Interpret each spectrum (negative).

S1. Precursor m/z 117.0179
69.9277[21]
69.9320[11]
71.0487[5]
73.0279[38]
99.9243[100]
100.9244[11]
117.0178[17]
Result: Likely inorganic or metal-containing ion. Confidence 0.80. The spectrum may be mixed. It comes off at 34.7 min. CE 21.5.

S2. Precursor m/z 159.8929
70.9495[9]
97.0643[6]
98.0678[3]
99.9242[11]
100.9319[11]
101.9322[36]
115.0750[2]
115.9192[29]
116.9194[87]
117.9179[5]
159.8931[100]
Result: Likely inorganic or metal-containing ion. Confidence 0.80. The spectrum may be mixed. It comes off at 34.6 min. CE 21.5.

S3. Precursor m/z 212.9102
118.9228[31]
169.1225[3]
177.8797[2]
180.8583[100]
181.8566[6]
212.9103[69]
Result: Likely inorganic or metal-containing ion. Confidence 0.80. The spectrum may be mixed. It comes off at 34.6 min. CE 21.5.

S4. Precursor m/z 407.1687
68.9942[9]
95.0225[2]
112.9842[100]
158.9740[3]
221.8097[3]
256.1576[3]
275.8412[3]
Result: The ion is C19H26F3O6-. Another ion of the same compound would help confirm this. It comes off at 34.7 min. CE 21.5.

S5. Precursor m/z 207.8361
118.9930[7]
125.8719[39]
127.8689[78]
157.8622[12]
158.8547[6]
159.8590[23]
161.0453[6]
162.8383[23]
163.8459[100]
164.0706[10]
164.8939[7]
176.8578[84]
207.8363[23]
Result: Likely inorganic or metal-containing ion. Confidence 0.80. The spectrum may be mixed. It comes off at 34.6 min. CE 21.5.

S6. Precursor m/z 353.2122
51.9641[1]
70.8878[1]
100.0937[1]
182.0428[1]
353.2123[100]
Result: Ion formula probably C23H29O3-. A better scan would help confirm this. It comes off at 34.7 min. CE 21.5.

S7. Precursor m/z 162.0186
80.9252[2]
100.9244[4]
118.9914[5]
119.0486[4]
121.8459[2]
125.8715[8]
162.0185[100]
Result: Likely inorganic or metal-containing ion. A better scan would help confirm this. Confidence 0.78. The spectrum may be mixed. It comes off at 34.7 min. CE 21.5.

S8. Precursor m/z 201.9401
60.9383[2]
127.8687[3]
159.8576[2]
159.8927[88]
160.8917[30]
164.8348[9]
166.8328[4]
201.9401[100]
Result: Likely inorganic or metal-containing ion. Confidence 0.80. It comes off at 34.7 min. CE 21.5.

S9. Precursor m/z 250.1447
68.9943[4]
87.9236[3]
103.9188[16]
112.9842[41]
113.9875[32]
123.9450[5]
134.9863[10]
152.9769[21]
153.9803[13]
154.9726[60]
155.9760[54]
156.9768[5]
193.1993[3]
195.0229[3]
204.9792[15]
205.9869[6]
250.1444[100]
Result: Likely inorganic or metal-containing ion. Confidence 0.80. The spectrum may be mixed. It comes off at 34.6 min. CE 21.5.

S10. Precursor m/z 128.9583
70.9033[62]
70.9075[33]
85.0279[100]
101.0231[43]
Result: Likely inorganic or metal-containing ion. A better scan would help confirm this. Confidence 0.78. The spectrum may be mixed. It comes off at 34.6 min. CE 21.5.

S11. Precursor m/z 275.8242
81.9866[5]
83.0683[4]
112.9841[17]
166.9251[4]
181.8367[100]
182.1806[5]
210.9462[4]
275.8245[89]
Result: Likely inorganic or metal-containing ion. A better scan would help confirm this. Confidence 0.78. It comes off at 34.7 min. CE 21.5.

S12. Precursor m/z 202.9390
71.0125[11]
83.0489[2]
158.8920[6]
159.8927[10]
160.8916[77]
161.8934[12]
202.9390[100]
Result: Likely inorganic or metal-containing ion. Confidence 0.80. It comes off at 34.7 min. CE 21.5.

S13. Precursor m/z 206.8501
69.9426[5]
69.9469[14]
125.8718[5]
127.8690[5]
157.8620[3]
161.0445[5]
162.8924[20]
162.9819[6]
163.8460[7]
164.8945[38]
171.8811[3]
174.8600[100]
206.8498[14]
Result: Likely inorganic or metal-containing ion. Confidence 0.80. The spectrum may be mixed. It comes off at 34.6 min. CE 21.5.

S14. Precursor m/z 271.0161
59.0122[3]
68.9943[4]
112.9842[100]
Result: Likely inorganic or metal-containing ion. Confidence 0.80. It comes off at 34.6 min. CE 21.5.

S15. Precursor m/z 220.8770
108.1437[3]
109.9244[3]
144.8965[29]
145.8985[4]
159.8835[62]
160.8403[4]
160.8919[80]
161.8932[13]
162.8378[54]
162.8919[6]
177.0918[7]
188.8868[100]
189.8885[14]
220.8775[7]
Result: Likely inorganic or metal-containing ion. Confidence 0.80. It comes off at 34.6 min. CE 21.5.

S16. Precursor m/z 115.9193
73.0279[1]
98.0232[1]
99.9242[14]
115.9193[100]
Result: Likely inorganic or metal-containing ion. Confidence 0.80. It comes off at 34.7 min. CE 21.5.

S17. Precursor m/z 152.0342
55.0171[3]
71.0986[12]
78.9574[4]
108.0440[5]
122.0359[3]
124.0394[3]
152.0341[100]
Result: Mass differences fit CO to 124.0394, CO2 to 108.0440. It comes off at 34.7 min. CE 21.5.

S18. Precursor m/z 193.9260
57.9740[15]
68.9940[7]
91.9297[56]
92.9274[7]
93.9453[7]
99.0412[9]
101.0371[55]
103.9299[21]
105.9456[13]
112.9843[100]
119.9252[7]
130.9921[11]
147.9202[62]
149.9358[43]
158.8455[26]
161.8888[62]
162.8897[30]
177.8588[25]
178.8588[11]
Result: Likely inorganic or metal-containing ion. Confidence 0.80. The spectrum may be mixed. It comes off at 34.6 min. CE 21.5.

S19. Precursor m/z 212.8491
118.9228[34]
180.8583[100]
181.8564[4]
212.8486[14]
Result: Likely inorganic or metal-containing ion. Confidence 0.80. The spectrum may be mixed. It comes off at 34.6 min. CE 21.5.

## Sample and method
Species: Solanum lycopersicum
Instrument: Thermo Q Exactive Plus Orbitrap
Preparation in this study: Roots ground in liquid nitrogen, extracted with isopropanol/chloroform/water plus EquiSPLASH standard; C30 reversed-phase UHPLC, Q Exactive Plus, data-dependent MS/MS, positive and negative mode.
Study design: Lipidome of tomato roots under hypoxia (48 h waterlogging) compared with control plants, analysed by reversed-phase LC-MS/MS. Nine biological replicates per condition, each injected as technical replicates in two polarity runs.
Sample: treatment: hypoxia (48 h waterlogging); extract: isopropanol/chloroform/methanol lipid extraction; method: C30 reversed phase, negative mode; strain: Moneymaker; material: roots
Dataset: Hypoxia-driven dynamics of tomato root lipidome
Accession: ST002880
